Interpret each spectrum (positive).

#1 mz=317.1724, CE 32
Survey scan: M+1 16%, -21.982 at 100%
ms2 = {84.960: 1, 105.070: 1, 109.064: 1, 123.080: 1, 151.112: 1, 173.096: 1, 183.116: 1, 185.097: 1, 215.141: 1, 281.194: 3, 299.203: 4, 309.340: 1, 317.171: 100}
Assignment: Best ion formula, uncertain: C17H26NaO4+. A better scan would help confirm this. Observed at 12.8 min.

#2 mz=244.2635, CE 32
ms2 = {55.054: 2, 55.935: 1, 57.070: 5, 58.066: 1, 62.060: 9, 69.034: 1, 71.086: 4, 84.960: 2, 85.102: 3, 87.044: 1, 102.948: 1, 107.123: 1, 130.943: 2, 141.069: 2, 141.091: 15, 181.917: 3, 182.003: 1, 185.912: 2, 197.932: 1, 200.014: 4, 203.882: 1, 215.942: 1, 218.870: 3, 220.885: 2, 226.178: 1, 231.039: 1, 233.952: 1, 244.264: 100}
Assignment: Best ion formula, uncertain: C15H34NO+. The spectrum may be mixed. Observed at 12.8 min.

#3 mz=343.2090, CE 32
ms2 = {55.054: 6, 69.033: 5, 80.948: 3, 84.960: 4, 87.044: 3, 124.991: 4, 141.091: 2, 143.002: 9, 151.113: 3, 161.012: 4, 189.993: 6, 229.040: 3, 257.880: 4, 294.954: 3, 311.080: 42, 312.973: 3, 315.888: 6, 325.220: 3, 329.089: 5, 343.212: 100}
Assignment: By mass alone: 87.044 C4H7O2+, 69.033 C4H5O+, 55.054 C4H7+. The spectrum may be mixed. Observed at 12.8 min.

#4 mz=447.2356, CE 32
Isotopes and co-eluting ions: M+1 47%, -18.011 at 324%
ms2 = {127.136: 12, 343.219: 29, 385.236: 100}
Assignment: Best ion formula, uncertain: C23H36NaO7+. Confidence 0.63. Observed at 12.8 min.
Peak formulas, by exact mass: 385.236 C22H34NaO4+ (CH2O3 lost)

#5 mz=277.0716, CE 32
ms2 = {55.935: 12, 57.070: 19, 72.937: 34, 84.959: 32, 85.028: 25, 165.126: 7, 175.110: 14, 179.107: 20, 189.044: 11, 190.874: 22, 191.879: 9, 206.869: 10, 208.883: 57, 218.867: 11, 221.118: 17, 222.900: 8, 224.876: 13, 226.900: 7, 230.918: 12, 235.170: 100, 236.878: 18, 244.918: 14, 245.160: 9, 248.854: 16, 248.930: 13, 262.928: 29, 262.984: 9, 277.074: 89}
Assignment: Reads as inorganic or metal-containing ion. Confidence 0.80. Observed at 12.8 min.

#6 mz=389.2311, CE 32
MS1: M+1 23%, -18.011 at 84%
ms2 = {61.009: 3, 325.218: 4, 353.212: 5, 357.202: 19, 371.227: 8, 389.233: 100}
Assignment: The ion is C21H34NaO5+. A better scan would help confirm this. Observed at 12.8 min.

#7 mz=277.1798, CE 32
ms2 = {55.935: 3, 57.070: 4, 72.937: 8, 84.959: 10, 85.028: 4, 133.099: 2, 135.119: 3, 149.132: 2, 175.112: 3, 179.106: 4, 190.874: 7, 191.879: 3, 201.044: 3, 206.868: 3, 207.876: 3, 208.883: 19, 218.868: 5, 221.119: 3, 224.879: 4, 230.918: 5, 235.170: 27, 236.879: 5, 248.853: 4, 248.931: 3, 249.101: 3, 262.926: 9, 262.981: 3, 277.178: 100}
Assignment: Precursor loses C2H2O to 235.170. By mass alone: 149.132 C11H17+, 85.028 C4H5O2+, 57.070 C4H9+. The spectrum may be mixed. Observed at 12.8 min.

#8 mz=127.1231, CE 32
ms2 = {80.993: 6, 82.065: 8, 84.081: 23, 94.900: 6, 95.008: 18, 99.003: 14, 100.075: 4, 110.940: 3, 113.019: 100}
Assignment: Best ion formula, uncertain: C7H15N2+. The call may need more than this one scan. Much of the strong signal is not assigned to this ion. The spectrum may be mixed. Observed at 12.8 min.

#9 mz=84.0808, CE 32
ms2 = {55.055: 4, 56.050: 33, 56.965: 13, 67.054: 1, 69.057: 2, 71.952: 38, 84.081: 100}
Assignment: The ion is C5H10N+. A better scan would help confirm this. The spectrum may be mixed. Observed at 12.8 min.

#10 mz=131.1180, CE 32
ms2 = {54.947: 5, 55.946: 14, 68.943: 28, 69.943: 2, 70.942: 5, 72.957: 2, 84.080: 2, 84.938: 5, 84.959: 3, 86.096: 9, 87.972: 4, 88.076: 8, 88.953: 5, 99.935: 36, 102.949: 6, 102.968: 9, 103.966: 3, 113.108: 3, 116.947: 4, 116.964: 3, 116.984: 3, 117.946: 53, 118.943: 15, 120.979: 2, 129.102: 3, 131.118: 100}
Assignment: Reads as inorganic or metal-containing ion. Confidence 0.80. The spectrum may be mixed. Observed at 12.8 min.

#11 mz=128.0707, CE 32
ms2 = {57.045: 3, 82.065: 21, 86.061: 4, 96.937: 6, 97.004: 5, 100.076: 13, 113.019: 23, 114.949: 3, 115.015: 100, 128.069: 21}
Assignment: The ion is C6H10NO2+. A better scan would help confirm this. Much of the strong signal is not assigned to this ion. The spectrum may be mixed. Observed at 12.8 min.

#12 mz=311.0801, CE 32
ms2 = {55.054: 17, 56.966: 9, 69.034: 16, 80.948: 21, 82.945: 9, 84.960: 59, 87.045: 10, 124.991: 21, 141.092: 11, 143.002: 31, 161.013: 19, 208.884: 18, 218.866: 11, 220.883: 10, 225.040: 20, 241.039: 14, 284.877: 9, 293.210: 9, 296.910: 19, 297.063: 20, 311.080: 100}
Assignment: By mass alone: 87.045 C4H7O2+, 69.034 C4H5O+, 55.054 C4H7+. The spectrum may be mixed. Observed at 12.8 min.

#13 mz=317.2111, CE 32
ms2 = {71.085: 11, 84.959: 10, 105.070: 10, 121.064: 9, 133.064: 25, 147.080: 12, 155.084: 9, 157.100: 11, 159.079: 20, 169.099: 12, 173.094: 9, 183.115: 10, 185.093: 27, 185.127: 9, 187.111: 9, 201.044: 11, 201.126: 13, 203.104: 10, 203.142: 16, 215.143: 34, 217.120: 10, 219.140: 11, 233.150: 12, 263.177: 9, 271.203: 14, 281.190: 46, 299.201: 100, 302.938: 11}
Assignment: The ion is C20H29O3+. The spectrum may be mixed. Observed at 12.8 min.

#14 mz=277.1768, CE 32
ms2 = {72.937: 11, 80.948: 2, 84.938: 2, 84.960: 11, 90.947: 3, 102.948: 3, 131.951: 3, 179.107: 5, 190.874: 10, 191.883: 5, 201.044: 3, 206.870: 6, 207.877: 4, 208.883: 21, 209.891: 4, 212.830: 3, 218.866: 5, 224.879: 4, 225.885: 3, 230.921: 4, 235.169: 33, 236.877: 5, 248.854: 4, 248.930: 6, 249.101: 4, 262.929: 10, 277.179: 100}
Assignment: Reads as inorganic or metal-containing ion. Confidence 0.80. The spectrum may be mixed. Observed at 12.8 min.

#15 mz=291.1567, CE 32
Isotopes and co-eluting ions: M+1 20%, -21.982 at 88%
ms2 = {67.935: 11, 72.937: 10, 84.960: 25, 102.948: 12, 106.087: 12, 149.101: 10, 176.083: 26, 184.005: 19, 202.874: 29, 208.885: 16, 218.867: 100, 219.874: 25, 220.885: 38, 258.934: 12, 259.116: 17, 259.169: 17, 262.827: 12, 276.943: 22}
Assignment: Reads as inorganic or metal-containing ion. Confidence 0.80. Observed at 12.8 min.

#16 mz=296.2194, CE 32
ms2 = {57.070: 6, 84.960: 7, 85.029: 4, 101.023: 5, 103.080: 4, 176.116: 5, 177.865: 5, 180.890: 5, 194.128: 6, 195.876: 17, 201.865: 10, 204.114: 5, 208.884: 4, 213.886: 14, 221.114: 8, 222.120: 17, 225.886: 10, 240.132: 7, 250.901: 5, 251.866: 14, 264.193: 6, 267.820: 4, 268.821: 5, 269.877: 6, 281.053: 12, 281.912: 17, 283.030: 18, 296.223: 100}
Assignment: Reads as inorganic or metal-containing ion. Confidence 0.80. The spectrum may be mixed. Observed at 12.8 min.

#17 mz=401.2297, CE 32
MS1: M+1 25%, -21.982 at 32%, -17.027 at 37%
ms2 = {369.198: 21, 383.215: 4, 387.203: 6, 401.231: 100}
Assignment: Best ion formula, uncertain: C22H34NaO5+. A better scan would help confirm this. Observed at 12.8 min.

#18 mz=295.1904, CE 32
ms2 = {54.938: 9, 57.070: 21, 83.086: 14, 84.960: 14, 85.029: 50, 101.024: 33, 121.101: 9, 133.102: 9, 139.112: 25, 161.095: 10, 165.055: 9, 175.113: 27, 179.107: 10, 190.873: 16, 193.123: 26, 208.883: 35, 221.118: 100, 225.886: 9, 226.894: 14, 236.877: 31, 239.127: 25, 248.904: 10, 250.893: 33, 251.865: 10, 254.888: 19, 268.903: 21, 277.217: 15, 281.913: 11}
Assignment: Ion C17H27O4+, likely [M+H]+ of C17H26O4; structure open. Confidence 0.82. The spectrum may be mixed. Observed at 12.8 min.
Peak formulas, by exact mass: 57.070 C4H9+; 83.086 C6H11+; 85.029 C4H5O2+; 101.024 C4H5O3+; 121.101 C9H13+; 133.102 C10H13+; 139.112 C9H15O+; 161.095 C11H13O+; 165.055 C9H9O3+; 179.107 C11H15O2+; 193.123 C12H17O2+; 221.118 C13H17O3+ (C4H10O lost); 239.127 C13H19O4+ (C4H8 lost)

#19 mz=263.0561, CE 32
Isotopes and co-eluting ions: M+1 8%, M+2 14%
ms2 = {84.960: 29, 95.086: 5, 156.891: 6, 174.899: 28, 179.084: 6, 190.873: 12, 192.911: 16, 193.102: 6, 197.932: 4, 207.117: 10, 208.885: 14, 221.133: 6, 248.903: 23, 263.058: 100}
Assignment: Reads as inorganic or metal-containing ion. Confidence 0.80. Observed at 12.8 min.

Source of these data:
Sample origin: Homo sapiens
Acquired on: Thermo Q Exactive HF-X Orbitrap
Preparation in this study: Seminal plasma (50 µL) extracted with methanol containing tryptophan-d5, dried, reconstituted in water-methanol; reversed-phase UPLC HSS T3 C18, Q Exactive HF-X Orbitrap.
Sample: birth outcome: Not-live birth; clinical group: low semen quality; material: seminal plasma; chromatography: Reversed phase; Acquity UPLC HSS T3 C18 (100 x 2.1mm, 1.8um); seminal quality: LSQ
Project: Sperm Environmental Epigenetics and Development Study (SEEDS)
